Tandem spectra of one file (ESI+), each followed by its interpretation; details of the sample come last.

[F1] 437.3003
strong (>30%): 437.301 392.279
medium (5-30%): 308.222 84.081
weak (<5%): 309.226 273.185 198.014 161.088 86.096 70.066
Mass differences fit CH3NO to 392.279. Tentative formulas, best first: C24H41N2O5+, score 0.82. If right, neutral C24H40N2O5, [M+H]+. Assuming C24H41N2O5+: assigned ions: 392.279 C23H38NO4+, 308.222 C18H30NO3+, 273.185 C18H25O2+, 86.096 C5H12N+, 84.081 C5H10N+, 70.066 C4H8N+. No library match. Retention 188 s.

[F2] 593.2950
strong (>30%): 452.217 [C25H30N3O5+] 311.138 [C18H19N2O3+] 166.086 [C9H12NO2+] 164.070 [C9H10NO2+]
medium (5-30%): 313.153 [C18H21N2O3+] 312.144 307.165 [C16H23N2O4+] 287.139 [C16H19N2O3+] 148.076 [C9H10NO+] 140.070 [C7H10NO2+]
Likely formula C32H40N4O7 ([M+H]+, ion C32H41N4O7+). Retention 188 s.

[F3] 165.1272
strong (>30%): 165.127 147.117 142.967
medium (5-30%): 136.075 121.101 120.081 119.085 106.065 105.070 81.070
Mass differences fit H2O to 147.117, C2H6O to 119.085. By mass alone: 147.117 C11H15+, 121.101 C9H13+, 120.081 C8H10N+, 119.085 C9H11+, 106.065 C7H8N+, 105.070 C8H9+, 81.070 C6H9+. Formula: undetermined. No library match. Retention 189 s.

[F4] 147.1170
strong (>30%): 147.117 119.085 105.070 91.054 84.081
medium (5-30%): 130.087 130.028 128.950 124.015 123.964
Mass differences fit C2H4 to 119.085, C3H6 to 105.070, C4H8 to 91.054. By mass alone: 119.085 C9H11+, 105.070 C8H9+, 91.054 C7H7+. Formula: undetermined. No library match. Retention 189 s.

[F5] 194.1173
strong (>30%): 194.117 [C11H16NO2+ precursor] 135.044 [C8H7O2+ (C3H9N lost)]
medium (5-30%): 58.066 [C3H8N+]
weak (<5%): 135.117 [C10H15+ (CHNO2 lost)] 133.101 [C10H13+ (CH3NO2 lost)] 107.049 [C7H7O+ (C4H9NO lost)] 81.034 [C5H5O+]
[M]+ of C11H16NO2; a weak lead is (4-carboxyphenyl)methyl-trimethylazanium, C[N+](C)(C)Cc1ccc(C(=O)O)cc1 or something close to it. Retention 191 s.
Structure candidates for C11H16NO2 [M]+, most likely first: 0.49 (4-carboxyphenyl)methyl-trimethylazanium, C[N+](C)(C)Cc1ccc(C(=O)O)cc1 | 0.06 (3-carboxyphenyl)methyl-trimethylazanium, C[N+](C)(C)Cc1cccc(C(=O)O)c1 | 0.45 something else

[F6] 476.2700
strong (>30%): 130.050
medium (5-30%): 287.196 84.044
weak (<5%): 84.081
By mass alone: 130.050 C5H8NO3+, 84.044 C4H6NO+. Formula: undetermined. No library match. Retention 192 s.

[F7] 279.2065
strong (>30%): 86.096 [C5H12N+] 84.081 [C5H10N+]
medium (5-30%): 279.206 [C16H27N2O2+ precursor] 234.185 [C15H24NO+ (CH3NO lost)] 231.113 218.190 [C15H24N+ (CH3NO2 lost)] 216.175 [C15H22N+ (CH5NO2 lost)] 130.086 [C6H12NO2+] 120.081 [C8H10N+]
weak (<5%): 166.086 [C9H12NO2+]
Best ion formula, uncertain: C16H27N2O2+. A better scan would help confirm this. Retention 193 s.

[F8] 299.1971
strong (>30%): 283.166 255.174 251.139 [C13H19N2O3+ (C2H8O lost)] 243.174 85.040 [C3H5N2O+]
medium (5-30%): 163.075 [C10H11O2+] 145.101 [C11H13+] 121.065 [C8H9O+] 93.070 [C7H9+] 84.081 [C5H10N+]
Best ion formula, uncertain: C15H27N2O4+. A better scan would help confirm this. Retention 194 s.

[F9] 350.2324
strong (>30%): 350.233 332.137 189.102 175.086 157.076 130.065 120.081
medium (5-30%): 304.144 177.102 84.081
The ion is C20H32NO4+. A better scan would help confirm this. Retention 195 s.

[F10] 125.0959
strong (>30%): 125.096 [C8H13O+ precursor] 97.101 [C7H13+ (CO lost)] 84.960 81.070 [C6H9+ (C2H4O lost)] 55.055 [C4H7+ (C4H6O lost)]
medium (5-30%): 107.085 [C8H11+ (H2O lost)] 102.970 79.054 [C6H7+ (C2H6O lost)] 69.070 [C5H9+ (C3H4O lost)] 67.055 [C5H7+ (C3H6O lost)]
Likely formula C8H12O ([M+H]+, ion C8H13O+). Retention 195 s.

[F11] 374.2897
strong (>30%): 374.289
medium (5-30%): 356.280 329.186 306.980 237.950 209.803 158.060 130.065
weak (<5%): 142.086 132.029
Best ion formula, uncertain: C20H40NO5+. Retention 196 s.

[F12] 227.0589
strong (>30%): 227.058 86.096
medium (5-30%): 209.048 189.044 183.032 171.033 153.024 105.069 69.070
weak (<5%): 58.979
Reads as metal adduct ion. A better scan would help confirm this. Retention 196 s.

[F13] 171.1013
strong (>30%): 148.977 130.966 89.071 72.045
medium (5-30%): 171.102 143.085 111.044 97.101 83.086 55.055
The ion is C9H15O3+. Much of the strong signal is not assigned to this ion. Retention 197 s.

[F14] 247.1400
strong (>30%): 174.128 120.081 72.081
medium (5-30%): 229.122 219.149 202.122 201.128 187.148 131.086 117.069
By mass alone: 174.128 C12H16N+, 120.081 C8H10N+, 72.081 C4H10N+. Formula: undetermined. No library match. Retention 197 s.

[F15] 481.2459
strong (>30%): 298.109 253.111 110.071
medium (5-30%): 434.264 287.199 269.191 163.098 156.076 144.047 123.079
By mass alone: 156.076 C6H10N3O2+, 110.071 C5H8N3+. Formula: undetermined. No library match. Retention 197 s.

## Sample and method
Organism or sample type: Mus musculus
Mass spectrometer: Q Exactive
Treatment: MV
Strain: C57BL/6N
Method: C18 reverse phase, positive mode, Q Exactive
Material: stool
Latitude and longitude as deposited: 42.06 N, 87.67 W
Time: post stress
Sleep: sleep deprivation
Extract: methanol-water (1:1)
Study: ONR Primary - Stool
